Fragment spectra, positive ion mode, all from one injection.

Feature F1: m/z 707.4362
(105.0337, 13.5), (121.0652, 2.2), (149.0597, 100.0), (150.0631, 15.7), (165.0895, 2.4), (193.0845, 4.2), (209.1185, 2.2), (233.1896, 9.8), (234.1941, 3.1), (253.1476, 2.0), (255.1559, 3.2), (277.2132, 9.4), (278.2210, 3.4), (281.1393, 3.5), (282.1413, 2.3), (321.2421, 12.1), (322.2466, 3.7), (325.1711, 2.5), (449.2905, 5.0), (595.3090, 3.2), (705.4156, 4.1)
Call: Tentatively CCCCCCCCc1ccc(OCCOCCOCCOCCOCCOCCOCCOCCOCCOC(=O)c2ccccc2)cc1 or a related isomer (C39H62O11, [M+H]+). Class: Benzene and substituted derivatives. Eluted at 472 s.
Chance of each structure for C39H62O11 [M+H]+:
  0.23 CCCCCCCCc1ccc(OCCOCCOCCOCCOCCOCCOCCOCCOCCOC(=O)c2ccccc2)cc1
  0.09 CC(C)(C)CC(C)(C)c1ccc(OCCOCCOCCOCCOCCOCCOCCOCCOCCOC(=O)c2ccccc2)cc1 (in silico)
  0.68 not listed
Peak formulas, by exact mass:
  105.0337 C7H5O+
  149.0597 C9H9O2+
  193.0845 C11H13O3+
  233.1896 C16H25O+
  321.2421 C20H33O3+
  449.2905 C26H41O6+

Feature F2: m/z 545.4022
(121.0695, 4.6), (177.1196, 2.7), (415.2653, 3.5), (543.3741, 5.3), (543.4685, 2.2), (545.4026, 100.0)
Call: Tentative composition C28H58NaO8+. Another ion of the same compound would help confirm this. Eluted at 460 s.

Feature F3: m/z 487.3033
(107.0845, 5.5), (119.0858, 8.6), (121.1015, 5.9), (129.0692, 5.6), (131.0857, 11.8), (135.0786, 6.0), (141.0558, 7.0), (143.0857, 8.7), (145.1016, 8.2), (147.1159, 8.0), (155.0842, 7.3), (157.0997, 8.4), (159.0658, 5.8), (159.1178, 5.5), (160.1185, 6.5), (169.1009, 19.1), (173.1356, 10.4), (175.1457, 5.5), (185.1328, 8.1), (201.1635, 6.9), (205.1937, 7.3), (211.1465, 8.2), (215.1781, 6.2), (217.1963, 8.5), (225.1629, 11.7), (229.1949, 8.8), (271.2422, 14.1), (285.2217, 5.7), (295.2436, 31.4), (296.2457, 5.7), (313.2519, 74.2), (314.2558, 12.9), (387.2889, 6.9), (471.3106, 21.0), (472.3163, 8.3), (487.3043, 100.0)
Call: Tentative composition C27H44NaO6+. This scan alone may not settle the call. Eluted at 489 s.
Peak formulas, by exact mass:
  107.0845 C8H11+
  119.0858 C9H11+
  121.1015 C9H13+
  129.0692 C10H9+
  131.0857 C10H11+
  135.0786 C7H12NaO+
  143.0857 C11H11+
  145.1016 C11H13+
  147.1159 C11H15+
  159.0658 C7H11O4+
  159.1178 C12H15+
  169.1009 C13H13+
  185.1328 C14H17+
  201.1635 C15H21+
  217.1963 C16H25+
  225.1629 C17H21+
  229.1949 C17H25+
  271.2422 C20H31+
  285.2217 C20H29O+
  295.2436 C22H31+
  487.3043 precursor

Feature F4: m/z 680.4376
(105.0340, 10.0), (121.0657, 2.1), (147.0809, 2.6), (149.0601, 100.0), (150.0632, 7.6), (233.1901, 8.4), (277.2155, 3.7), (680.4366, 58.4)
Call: Tentatively CCCCCCCCc1ccc(OCCOCCOCCOCCOCCOCCOCCOCCOC(=O)c2ccccc2)cc1 (C37H58O10, [M+NH4]+). Eluted at 476 s.
Chance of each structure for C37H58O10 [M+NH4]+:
  0.68 CCCCCCCCc1ccc(OCCOCCOCCOCCOCCOCCOCCOCCOC(=O)c2ccccc2)cc1
  0.32 not listed
Peak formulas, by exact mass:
  105.0340 C7H5O+
  149.0601 C9H9O2+
  233.1901 C16H25O+
  680.4366 precursor

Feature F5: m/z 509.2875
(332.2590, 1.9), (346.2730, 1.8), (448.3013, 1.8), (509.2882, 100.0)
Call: Tentative composition C29H42NaO6+. This scan alone may not settle the call. Eluted at 455 s.

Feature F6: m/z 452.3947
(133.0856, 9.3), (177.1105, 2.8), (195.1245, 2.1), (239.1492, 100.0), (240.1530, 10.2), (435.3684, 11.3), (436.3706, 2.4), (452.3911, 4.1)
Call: Tentatively CCCCCCCCCCCCCCOCCOCCOCCOCCOCCO or a related isomer (C24H50O6, [M+NH4]+). Eluted at 470 s.
Chance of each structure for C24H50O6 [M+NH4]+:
  0.43 CCCCCCCCCCCCCCOCCOCCOCCOCCOCCO
  0.05 CCCCCCCCCCCCC(C)OCCOCCOCCOCCOCCO (in silico)
  0.52 not listed
Peak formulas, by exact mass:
  239.1492 C10H23O6+
  435.3684 C24H51O6+ (loss of NH3)
  452.3911 precursor

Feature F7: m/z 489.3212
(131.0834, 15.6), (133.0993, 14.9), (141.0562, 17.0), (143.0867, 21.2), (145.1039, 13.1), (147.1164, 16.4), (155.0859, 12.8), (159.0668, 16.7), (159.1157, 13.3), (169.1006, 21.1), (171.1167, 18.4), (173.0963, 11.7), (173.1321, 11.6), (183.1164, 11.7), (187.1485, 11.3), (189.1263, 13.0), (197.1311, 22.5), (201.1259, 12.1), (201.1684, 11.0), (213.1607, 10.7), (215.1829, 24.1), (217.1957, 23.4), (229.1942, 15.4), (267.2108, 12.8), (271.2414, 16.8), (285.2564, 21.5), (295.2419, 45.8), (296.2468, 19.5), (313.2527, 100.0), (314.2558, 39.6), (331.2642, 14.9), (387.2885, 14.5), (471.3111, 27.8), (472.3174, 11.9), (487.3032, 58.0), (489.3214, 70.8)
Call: Tentative composition C29H45O6+. Eluted at 490 s.
Peak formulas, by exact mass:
  147.1164 C11H15+
  155.0859 C12H11+
  159.1157 C12H15+
  169.1006 C13H13+
  171.1167 C13H15+
  173.0963 C12H13O+
  173.1321 C13H17+
  183.1164 C14H15+
  187.1485 C14H19+
  189.1263 C13H17O+
  197.1311 C15H17+
  201.1259 C14H17O+
  217.1957 C16H25+
  229.1942 C17H25+
  267.2108 C20H27+
  271.2414 C20H31+
  285.2564 C21H33+
  295.2419 C22H31+
  313.2527 C22H33O+
  331.2642 C22H35O2+
  387.2885 C25H39O3+
  471.3111 C29H43O5+ (loss of H2O)
  489.3214 precursor

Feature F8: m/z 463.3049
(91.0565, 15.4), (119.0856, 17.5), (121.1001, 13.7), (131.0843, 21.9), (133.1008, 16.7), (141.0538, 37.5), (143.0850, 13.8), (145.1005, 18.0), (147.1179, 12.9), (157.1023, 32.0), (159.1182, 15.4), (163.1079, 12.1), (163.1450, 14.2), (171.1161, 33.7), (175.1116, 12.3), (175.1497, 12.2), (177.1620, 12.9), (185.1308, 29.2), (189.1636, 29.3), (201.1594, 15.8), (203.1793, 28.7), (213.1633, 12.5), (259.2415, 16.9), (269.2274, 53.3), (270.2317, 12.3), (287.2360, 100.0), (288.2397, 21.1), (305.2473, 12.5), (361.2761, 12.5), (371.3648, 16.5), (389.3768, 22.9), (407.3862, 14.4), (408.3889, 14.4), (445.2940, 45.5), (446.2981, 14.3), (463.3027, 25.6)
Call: Tentative composition C27H43O6+. Eluted at 464 s.
Peak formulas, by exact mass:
  119.0856 C9H11+
  121.1001 C9H13+
  131.0843 C10H11+
  133.1008 C10H13+
  141.0538 C7H9O3+
  143.0850 C11H11+
  145.1005 C11H13+
  171.1161 C13H15+
  175.1116 C12H15O+
  189.1636 C14H21+
  203.1793 C15H23+
  213.1633 C16H21+
  259.2415 C19H31+
  269.2274 C20H29+
  287.2360 C20H31O+
  305.2473 C20H33O2+
  445.2940 C27H41O5+ (loss of H2O)
  463.3027 precursor

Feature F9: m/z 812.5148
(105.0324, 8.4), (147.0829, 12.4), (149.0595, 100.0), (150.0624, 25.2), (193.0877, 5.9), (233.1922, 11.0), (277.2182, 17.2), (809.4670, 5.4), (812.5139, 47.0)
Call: Tentatively CCCCCCCCc1ccc(OCCOCCOCCOCCOCCOCCOCCOCCOCCOCCOCCOC(=O)c2ccccc2)cc1 or a related isomer (C43H70O13, [M+NH4]+). This scan alone may not settle the call. Eluted at 462 s.
Chance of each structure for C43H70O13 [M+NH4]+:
  0.29 CCCCCCCCc1ccc(OCCOCCOCCOCCOCCOCCOCCOCCOCCOCCOCCOC(=O)c2ccccc2)cc1
  0.03 CC(C)(C)CC(C)(C)c1ccc(OCCOCCOCCOCCOCCOCCOCCOCCOCCOCCOCCOC(=O)c2ccccc2)cc1 (in silico)
  0.68 not listed
Peak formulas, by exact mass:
  105.0324 C7H5O+
  149.0595 C9H9O2+
  812.5139 precursor

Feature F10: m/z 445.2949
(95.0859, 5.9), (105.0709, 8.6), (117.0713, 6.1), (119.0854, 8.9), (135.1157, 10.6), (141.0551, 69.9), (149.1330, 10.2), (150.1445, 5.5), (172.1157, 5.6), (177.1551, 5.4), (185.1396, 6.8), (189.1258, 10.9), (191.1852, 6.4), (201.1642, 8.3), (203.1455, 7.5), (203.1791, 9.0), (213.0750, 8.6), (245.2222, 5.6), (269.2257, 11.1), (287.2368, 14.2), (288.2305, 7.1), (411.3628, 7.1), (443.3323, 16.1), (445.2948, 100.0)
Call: Tentative composition C27H41O5+. This scan alone may not settle the call. Eluted at 463 s.
Peak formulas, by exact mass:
  95.0859 C7H11+
  119.0854 C9H11+
  135.1157 C10H15+
  141.0551 C7H9O3+
  149.1330 C11H17+
  201.1642 C15H21+
  203.1791 C15H23+
  213.0750 C10H13O5+
  269.2257 C20H29+
  287.2368 C20H31O+
  445.2948 precursor

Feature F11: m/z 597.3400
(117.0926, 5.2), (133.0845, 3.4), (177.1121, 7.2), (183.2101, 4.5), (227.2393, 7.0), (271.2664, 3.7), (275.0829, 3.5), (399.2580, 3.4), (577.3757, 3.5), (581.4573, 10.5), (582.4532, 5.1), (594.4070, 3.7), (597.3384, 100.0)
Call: Ion formula C33H50NaO8+; adduct and structure open. Another ion of the same compound would help confirm this. Eluted at 486 s.

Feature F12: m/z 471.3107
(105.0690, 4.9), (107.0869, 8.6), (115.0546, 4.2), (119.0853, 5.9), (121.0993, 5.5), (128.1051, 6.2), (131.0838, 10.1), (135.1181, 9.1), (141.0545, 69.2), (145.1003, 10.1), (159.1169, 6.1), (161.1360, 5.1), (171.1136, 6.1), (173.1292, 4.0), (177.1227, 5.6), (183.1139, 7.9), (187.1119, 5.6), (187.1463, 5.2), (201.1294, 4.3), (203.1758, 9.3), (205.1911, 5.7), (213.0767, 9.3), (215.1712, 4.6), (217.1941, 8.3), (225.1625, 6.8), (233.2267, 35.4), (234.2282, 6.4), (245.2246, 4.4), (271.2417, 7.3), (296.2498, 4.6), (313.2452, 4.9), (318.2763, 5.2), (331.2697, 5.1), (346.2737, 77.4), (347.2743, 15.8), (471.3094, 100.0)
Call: Tentative composition C29H43O5+. Another ion of the same compound would help confirm this. Eluted at 489 s.

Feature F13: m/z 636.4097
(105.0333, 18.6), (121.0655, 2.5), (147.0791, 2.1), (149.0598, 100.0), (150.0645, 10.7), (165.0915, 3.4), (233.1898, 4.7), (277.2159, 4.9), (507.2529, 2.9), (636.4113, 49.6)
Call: Ion C35H58NO9+, likely [M+NH4]+ of C35H54O9; structure open. Class: Benzene and substituted derivatives. Eluted at 482 s.
Chance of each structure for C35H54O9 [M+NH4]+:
  0.17 CC(C)(C)CC(C)(C)c1ccc(OCCOCCOCCOCCOCCOCCOCCOC(=O)c2ccccc2)cc1 (in silico)
  0.04 CCCCCCCCc1ccc(OCCOCCOCCOCCOCCOCCOCCOC(=O)c2ccccc2)cc1
  0.79 not listed
Peak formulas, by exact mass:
  105.0333 C7H5O+
  149.0598 C9H9O2+
  233.1898 C16H25O+
  277.2159 C18H29O2+
  636.4113 precursor

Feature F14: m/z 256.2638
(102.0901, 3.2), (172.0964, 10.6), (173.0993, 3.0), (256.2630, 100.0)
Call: Tentative composition C16H34NO+. This scan alone may not settle the call. Eluted at 461 s.

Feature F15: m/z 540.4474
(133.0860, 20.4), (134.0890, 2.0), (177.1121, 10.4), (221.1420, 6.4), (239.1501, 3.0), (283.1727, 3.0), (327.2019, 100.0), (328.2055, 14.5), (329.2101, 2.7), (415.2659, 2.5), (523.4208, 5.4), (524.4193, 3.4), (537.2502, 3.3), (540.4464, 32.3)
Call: Ion C28H62NO8+, likely [M+NH4]+ of C28H58O8; structure open. Eluted at 461 s.
Chance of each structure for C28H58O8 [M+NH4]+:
  0.10 CCCCCCCCCCCCCCOCCOCCOCCOCCOCCOCCOCCO
  0.04 CCCCCCCCCCCCC(C)OCCOCCOCCOCCOCCOCCOCCO (in silico)
  0.86 not listed
Peak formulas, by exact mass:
  327.2019 C14H31O8+
  523.4208 C28H59O8+ (loss of NH3)
  540.4464 precursor

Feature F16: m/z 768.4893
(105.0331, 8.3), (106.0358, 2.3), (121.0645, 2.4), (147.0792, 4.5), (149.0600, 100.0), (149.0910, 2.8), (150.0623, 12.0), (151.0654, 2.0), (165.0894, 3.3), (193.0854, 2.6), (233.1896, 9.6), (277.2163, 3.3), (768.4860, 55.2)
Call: Ion C41H70NO12+, likely [M+NH4]+ of C41H66O12; structure open. Eluted at 467 s.
Chance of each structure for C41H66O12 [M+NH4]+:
  0.46 CCCCCCCCc1ccc(OCCOCCOCCOCCOCCOCCOCCOCCOCCOCCOC(=O)c2ccccc2)cc1
  0.07 CC(C)(C)CC(C)(C)c1ccc(OCCOCCOCCOCCOCCOCCOCCOCCOCCOCCOC(=O)c2ccccc2)cc1 (in silico)
  0.47 not listed
Peak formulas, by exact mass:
  105.0331 C7H5O+
  149.0600 C9H9O2+
  233.1896 C16H25O+
  768.4860 precursor

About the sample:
Organism or sample type: Cyanobacteria
Acquired on: maXis
Dataset: Cyanobacteria Plate 32 33 34
Tags: cyanobacterial extracts
